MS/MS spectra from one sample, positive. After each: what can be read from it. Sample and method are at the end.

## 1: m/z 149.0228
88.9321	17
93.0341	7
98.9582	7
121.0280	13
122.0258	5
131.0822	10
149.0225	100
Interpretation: Best ion formula, uncertain: C8H5O3+. Elutes at 1197 s.

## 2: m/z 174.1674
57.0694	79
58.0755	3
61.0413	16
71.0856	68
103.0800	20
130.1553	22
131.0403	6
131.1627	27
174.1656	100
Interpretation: No annotation. Elutes at 1206 s.

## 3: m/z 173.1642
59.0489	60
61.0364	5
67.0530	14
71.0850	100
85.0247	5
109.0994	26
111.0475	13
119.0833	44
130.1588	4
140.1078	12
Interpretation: By mass alone: 71.0850 C5H11+, 59.0489 C3H7O+. Elutes at 1184 s.

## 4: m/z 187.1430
55.0513	15
57.0703	100	C4H9+ (C5H10N2O2 lost)
73.9487	21
142.1266	16
Interpretation: Best ion formula, uncertain: C9H19N2O2+. Elutes at 1135 s.
Ranked candidates for C9H18N2O2 [M+H]+: Capuride, CCC(C)C(CC)C(=O)NC(N)=O: 0.35; not listed: 0.65

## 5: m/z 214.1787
55.9049	5
61.0397	14
67.0508	10
72.0442	8	C3H6NO+ (C9H18O lost)
81.0697	100	C6H9+ (C6H15NO2 lost)
83.0842	7	C6H11+ (C6H13NO2 lost)
85.0628	12	C5H9O+ (C7H15NO lost)
93.0670	14
95.0837	45	C7H11+ (C5H13NO2 lost)
96.0874	5
99.0765	49
109.0975	23
119.0950	5
133.0938	5
137.1272	12
154.1179	13
Interpretation: Best ion formula, uncertain: C12H24NO2+. Elutes at 1160 s.

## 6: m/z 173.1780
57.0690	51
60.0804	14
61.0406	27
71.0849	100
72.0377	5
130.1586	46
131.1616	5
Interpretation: Ranked ion formulas (unconfirmed): C8H21N4+, score 0.18. By mass alone: 130.1586 C8H20N+. Elutes at 1206 s.

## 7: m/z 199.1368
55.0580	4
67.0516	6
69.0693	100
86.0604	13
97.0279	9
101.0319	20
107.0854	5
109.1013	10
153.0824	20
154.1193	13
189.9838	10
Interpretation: No annotation. Elutes at 1127 s.

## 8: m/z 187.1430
55.0560	91	C4H7+ (C5H12N2O2 lost)
57.0704	100	C4H9+ (C5H10N2O2 lost)
97.0993	7	C7H13+ (C2H6N2O2 lost)
98.1062	20
130.9478	16
Interpretation: Best ion formula, uncertain: C9H19N2O2+. Elutes at 1112 s.
Ranked candidates for C9H18N2O2 [M+H]+: Capuride, CCC(C)C(CC)C(=O)NC(N)=O: 0.38; not listed: 0.62

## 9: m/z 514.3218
104.0513	13
127.1043	5
140.1185	100
178.0472	38
215.1273	11	C11H19O4+
217.2457	7
259.1448	18	C20H19+
361.0023	5
420.0233	34
432.1925	4
Interpretation: C23H48NO11+; most likely C23H44O11 as [M+NH4]+. No structure assigned. This scan alone may not settle the call. Elutes at 1094 s.
Ranked candidates for C23H44O11 [M+NH4]+: O=C(O)CCCCCCCC(=O)OCCOCCOCCOCCOCCOCCOCCO (in silico): 0.12; O=C(CCCCCCCC(=O)OCCOCCOCCOCCO)OCCOCCOCCO (in silico): 0.05; not listed: 0.83

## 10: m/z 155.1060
55.0525	44	C4H7+ (C5H8O2 lost)
67.0548	100	C5H7+ (C4H8O2 lost)
71.0455	19
81.0311	17
95.0452	32
108.0423	7
Interpretation: Best ion formula, uncertain: C9H15O2+. Elutes at 1169 s.
Ranked candidates for C9H14O2 [M+H]+: propan-2-yl (2E,4E)-hexa-2,4-dienoate, CC=CC=CC(=O)OC(C)C: 0.11; not listed: 0.89

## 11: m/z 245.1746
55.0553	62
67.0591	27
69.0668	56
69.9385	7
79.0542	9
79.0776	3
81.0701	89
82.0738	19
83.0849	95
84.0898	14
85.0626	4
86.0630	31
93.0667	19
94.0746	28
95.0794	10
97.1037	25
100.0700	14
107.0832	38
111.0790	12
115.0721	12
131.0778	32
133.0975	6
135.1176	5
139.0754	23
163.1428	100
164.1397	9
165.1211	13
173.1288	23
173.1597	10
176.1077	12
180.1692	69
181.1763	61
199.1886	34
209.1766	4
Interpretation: Composition C13H25O4+; not identified further. Much of the strong signal is not assigned to this ion. Elutes at 1204 s.

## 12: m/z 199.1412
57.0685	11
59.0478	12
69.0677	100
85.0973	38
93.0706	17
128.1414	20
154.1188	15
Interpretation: Losses from the precursor: CH3NO to 154.1188. By mass alone: 128.1414 C8H18N+, 59.0478 C3H7O+, 57.0685 C4H9+. Elutes at 1133 s.

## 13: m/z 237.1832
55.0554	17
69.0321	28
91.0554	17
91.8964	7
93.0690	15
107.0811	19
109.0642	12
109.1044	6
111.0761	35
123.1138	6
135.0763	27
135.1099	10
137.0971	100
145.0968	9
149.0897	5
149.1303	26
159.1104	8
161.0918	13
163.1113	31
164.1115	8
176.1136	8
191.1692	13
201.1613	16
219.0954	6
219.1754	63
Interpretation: Losses from the precursor: 2 H2O to 201.1613. By mass alone: 55.0554 C4H7+. Elutes at 1110 s.

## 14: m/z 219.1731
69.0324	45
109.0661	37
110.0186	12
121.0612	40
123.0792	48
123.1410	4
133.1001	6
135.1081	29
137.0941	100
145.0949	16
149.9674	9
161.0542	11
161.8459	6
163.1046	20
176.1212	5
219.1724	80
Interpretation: Ranked ion formulas (unconfirmed): C15H23O+, score 0.33. Elutes at 1106 s.

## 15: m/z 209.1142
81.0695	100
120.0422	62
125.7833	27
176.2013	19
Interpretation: Best ion formula, uncertain: C10H18NaO3+. Much of the strong signal is not assigned to this ion. Elutes at 1049 s.

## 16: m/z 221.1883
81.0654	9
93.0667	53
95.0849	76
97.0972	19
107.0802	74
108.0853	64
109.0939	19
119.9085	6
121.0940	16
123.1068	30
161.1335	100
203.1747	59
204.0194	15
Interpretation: Best ion formula, uncertain: C15H25O+. This scan alone may not settle the call. Elutes at 1123 s.

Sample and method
Organism or sample type: Streptomyces sp.
Mass spectrometer: 6530A Q-TOF LC/MS
Study design: Extracts of environmental Streptomyces and Nocardia actinobacterial isolates from Mexico were profiled by LC-MS/MS for natural products discovery. The design is a survey of isolates without treatment groups.
Dataset: Mexican Actinobacterial Isolates
Repository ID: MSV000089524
